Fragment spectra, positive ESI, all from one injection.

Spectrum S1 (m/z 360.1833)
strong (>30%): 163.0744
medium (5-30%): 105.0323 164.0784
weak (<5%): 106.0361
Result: Likely Di(propylene glycol) dibenzoate, CC(COCC(C)OC(=O)c1ccccc1)OC(=O)c1ccccc1 or a close isomer (C20H22O5, [M+NH4]+). It comes off at 6.0 min.
Peaks: m/z 105.0323 C7H5O+; m/z 163.0744 C10H11O2+
Candidates for C20H22O5 [M+NH4]+, with the chance of each: Di(propylene glycol) dibenzoate, CC(COCC(C)OC(=O)c1ccccc1)OC(=O)c1ccccc1, p=31%; 2-(2-benzoyloxypropoxy)propyl benzoate, CC(COC(=O)c1ccccc1)OCC(C)OC(=O)c1ccccc1, p=14%; 2-(1-benzoyloxypropan-2-yloxy)propyl benzoate, CC(COC(=O)c1ccccc1)OC(C)COC(=O)c1ccccc1, p=6%; 3-(3-benzoyloxypropoxy)propyl benzoate, O=C(OCCCOCCCOC(=O)c1ccccc1)c1ccccc1, p=4%; not listed, p=45%

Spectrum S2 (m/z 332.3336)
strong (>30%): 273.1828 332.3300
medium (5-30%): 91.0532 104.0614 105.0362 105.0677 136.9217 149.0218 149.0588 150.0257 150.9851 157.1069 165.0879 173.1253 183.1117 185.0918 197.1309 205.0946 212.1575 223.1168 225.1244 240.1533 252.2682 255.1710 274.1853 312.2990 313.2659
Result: Ion formula probably C23H42N+. This scan alone may not settle the call. Much of the strong signal is not assigned to this ion. It comes off at 6.2 min.

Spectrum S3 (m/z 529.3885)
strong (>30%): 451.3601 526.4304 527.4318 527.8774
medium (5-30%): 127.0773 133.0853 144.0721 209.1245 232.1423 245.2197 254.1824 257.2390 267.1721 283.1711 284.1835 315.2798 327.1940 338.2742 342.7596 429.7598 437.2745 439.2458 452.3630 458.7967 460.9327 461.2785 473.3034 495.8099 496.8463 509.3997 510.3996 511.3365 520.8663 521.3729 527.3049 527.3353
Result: Ion formula probably C33H53O5+. It comes off at 6.5 min.

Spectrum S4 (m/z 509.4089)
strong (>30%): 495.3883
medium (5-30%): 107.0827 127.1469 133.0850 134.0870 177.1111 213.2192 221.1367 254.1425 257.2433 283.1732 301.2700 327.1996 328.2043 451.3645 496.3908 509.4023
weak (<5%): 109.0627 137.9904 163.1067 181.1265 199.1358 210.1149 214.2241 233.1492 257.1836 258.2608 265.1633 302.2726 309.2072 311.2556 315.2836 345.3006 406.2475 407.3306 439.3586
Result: Ion formula probably C27H57O8+. This scan alone may not settle the call. It comes off at 6.7 min.
Peaks: m/z 127.1469 C9H19+; m/z 213.2192 C14H29O+; m/z 257.2433 C16H33O2+; m/z 265.1633 C12H25O6+; m/z 283.1732 C12H27O7+; m/z 301.2700 C18H37O3+; m/z 327.1996 C14H31O8+; m/z 345.3006 C20H41O4+; m/z 407.3306 C22H47O6+; m/z 451.3645 C24H51O7+; m/z 495.3883 C26H55O8+; m/z 509.4023 C27H57O8+ precursor
Candidates for C27H56O8 [M+H]+, with the chance of each: CCCCCCCCCCCCCOCCOCCOCCOCCOCCOCCOCCO, p=15%; CC(C)CCCCCCCCCCOCCOCCOCCOCCOCCOCCOCCO, p=6%; not listed, p=79%

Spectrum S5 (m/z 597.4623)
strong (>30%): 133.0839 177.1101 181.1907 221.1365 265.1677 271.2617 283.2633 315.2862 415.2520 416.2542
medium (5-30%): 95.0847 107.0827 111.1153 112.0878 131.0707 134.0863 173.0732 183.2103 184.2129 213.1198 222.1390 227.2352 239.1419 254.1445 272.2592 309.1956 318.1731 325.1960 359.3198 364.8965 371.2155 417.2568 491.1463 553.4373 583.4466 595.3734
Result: Ion formula probably C31H65O10+. This scan alone may not settle the call. It comes off at 6.7 min.
Peaks: m/z 95.0847 C7H11+; m/z 111.1153 C8H15+; m/z 131.0707 C6H11O3+; m/z 133.0839 C6H13O3+; m/z 177.1101 C8H17O4+; m/z 183.2103 C13H27+; m/z 221.1365 C10H21O5+; m/z 227.2352 C15H31O+; m/z 239.1419 C17H19O+; m/z 271.2617 C17H35O2+; m/z 283.2633 C18H35O2+; m/z 315.2862 C19H39O3+; m/z 415.2520 C18H39O10+
Candidates for C31H64O10 [M+H]+, with the chance of each: CCCCCCCCCCCCCOCCOCCOCCOCCOCCOCCOCCOCCOCCO, p=8%; COCCCCCCC(OC)C(CCCCCCCCOCCOCCOCCOCCOCCOCCO)OC, p=3%; not listed, p=89%

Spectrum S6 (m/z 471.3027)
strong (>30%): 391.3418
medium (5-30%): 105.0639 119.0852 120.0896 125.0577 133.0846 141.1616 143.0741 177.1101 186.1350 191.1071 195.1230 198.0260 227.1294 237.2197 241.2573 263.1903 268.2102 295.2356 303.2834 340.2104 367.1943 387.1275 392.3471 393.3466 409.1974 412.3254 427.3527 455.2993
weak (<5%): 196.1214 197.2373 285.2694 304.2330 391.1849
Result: Tentatively CCCCCCCCCCCCCCOCCOCCOCCOCCOS(=O)(=O)O or a related isomer (C22H46O8S, [M+H]+). This scan alone may not settle the call. It comes off at 7.3 min.
Peaks: m/z 119.0852 C9H11+; m/z 125.0577 C7H9O2+; m/z 133.0846 C6H13O3+; m/z 141.1616 C10H21+; m/z 177.1101 C8H17O4+; m/z 195.1230 C8H19O5+; m/z 237.2197 C16H29O+; m/z 391.3418 C22H47O5+
Candidates for C22H46O8S [M+H]+, with the chance of each: CCCCCCCCCCCCCCOCCOCCOCCOCCOS(=O)(=O)O, p=53%; not listed, p=47%

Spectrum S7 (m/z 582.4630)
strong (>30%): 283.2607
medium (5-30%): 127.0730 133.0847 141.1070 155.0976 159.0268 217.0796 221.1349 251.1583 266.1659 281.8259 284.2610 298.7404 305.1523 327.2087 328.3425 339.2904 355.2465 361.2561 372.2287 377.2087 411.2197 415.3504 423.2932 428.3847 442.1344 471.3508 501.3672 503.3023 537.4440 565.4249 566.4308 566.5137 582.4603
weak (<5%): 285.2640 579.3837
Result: Tentatively CCCCCCCCCCCCCCCC(=O)OCCOCCOCCOCCOCCOCCOCCO or a related isomer (C30H60O9, [M+NH4]+). This scan alone may not settle the call. It comes off at 7.6 min.
Peaks: m/z 127.0730 C7H11O2+; m/z 133.0847 C6H13O3+; m/z 159.0268 C6H7O5+; m/z 221.1349 C10H21O5+; m/z 283.2607 C18H35O2+; m/z 423.2932 C21H43O8+; m/z 565.4249 C30H61O9+; m/z 582.4603 C30H64NO9+ precursor
Candidates for C30H60O9 [M+NH4]+, with the chance of each: CCCCCCCCCCCCCCCC(=O)OCCOCCOCCOCCOCCOCCOCCO, p=64%; not listed, p=36%

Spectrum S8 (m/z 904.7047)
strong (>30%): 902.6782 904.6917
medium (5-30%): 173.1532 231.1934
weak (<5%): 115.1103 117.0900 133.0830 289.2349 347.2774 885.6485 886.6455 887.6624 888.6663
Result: Ion formula probably C46H98NO15+. It comes off at 7.9 min.

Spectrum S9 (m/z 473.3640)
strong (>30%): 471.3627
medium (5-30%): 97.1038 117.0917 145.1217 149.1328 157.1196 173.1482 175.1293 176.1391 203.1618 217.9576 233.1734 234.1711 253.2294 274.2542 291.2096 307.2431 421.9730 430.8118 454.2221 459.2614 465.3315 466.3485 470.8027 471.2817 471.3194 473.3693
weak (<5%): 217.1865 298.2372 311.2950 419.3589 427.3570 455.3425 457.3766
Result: Ion formula probably C30H49O4+. This scan alone may not settle the call. Much of the strong signal is not assigned to this ion. It comes off at 8.0 min.

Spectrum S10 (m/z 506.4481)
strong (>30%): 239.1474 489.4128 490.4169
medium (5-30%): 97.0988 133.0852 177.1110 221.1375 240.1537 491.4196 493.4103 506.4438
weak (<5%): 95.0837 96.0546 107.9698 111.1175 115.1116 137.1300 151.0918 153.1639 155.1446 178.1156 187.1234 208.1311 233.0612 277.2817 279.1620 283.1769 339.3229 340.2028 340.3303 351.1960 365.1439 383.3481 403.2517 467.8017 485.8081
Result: Tentatively CCCCCCCCC=CCCCCCCCCOCCOCCOCCOCCOCCO or a related isomer (C28H56O6, [M+NH4]+). It comes off at 8.1 min.
Peaks: m/z 97.0988 C7H13+; m/z 239.1474 C10H23O6+; m/z 489.4128 C28H57O6+; m/z 506.4438 C28H60NO6+ precursor
Candidates for C28H56O6 [M+NH4]+, with the chance of each: CCCCCCCCC=CCCCCCCCCOCCOCCOCCOCCOCCO, p=57%; not listed, p=43%

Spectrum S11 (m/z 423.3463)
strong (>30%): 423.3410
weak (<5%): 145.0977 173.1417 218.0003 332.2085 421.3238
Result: Ion formula probably C24H48NaO4+. Another ion of the same compound would help confirm this. It comes off at 8.1 min.

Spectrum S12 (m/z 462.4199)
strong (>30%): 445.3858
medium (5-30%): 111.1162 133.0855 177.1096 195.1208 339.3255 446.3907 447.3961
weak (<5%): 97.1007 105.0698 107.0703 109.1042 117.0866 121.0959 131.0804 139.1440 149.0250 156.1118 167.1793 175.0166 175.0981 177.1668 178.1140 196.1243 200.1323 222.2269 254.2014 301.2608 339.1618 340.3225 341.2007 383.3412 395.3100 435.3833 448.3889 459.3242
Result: Tentatively 2-[2-[2-(2-octadec-9-enoxyethoxy)ethoxy]ethoxy]ethanol, CCCCCCCCC=CCCCCCCCCOCCOCCOCCOCCO or a related isomer (C26H52O5, [M+NH4]+). It comes off at 8.2 min.
Peaks: m/z 111.1162 C8H15+; m/z 195.1208 C8H19O5+; m/z 445.3858 C26H53O5+
Candidates for C26H52O5 [M+NH4]+, with the chance of each: 2-[2-[2-(2-octadec-9-enoxyethoxy)ethoxy]ethoxy]ethanol, CCCCCCCCC=CCCCCCCCCOCCOCCOCCOCCO, p=64%; not listed, p=36%

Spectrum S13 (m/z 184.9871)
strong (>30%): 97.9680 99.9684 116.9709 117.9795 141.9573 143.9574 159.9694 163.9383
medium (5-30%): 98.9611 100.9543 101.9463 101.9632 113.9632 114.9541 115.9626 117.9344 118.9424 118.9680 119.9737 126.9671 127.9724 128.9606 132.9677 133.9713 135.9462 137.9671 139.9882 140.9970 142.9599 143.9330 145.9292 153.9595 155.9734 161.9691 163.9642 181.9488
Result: Reads as inorganic or metal-containing ion. This scan alone may not settle the call. It comes off at 9.9 min.

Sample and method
Source: Homo sapiens
MS platform: maXis
Preparation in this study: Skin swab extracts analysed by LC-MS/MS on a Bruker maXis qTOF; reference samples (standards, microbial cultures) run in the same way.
Run details: material: skin swab
Study: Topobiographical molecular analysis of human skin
